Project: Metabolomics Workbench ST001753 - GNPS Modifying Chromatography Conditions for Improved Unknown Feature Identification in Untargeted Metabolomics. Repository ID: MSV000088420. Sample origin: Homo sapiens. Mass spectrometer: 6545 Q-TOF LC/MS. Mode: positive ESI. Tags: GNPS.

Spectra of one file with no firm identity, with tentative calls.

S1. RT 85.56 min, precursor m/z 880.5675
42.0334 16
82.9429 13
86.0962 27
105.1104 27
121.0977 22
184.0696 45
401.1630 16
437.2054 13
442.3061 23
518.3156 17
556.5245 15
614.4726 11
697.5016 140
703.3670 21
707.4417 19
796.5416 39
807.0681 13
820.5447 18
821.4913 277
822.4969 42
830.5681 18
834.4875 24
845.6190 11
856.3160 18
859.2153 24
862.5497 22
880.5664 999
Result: By mass alone: 86.0962 C5H12N+, 42.0334 C2H4N+. No formula scored well. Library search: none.

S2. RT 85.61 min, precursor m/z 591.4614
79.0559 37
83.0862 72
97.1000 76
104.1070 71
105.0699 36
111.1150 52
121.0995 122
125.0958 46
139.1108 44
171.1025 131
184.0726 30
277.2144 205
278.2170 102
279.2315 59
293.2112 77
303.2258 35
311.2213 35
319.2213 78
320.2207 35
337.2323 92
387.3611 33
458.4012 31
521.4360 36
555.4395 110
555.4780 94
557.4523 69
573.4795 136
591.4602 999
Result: Ion formula probably C36H63O6+.

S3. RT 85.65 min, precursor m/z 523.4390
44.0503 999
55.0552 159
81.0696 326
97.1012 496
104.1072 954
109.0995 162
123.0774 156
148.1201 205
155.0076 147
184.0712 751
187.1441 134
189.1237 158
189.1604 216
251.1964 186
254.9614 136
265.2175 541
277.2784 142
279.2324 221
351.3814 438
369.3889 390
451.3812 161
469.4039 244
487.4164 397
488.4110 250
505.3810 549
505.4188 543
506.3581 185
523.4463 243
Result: By mass alone: 104.1072 C5H14NO+, 97.1012 C7H13+, 81.0696 C6H9+. No formula scored well. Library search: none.
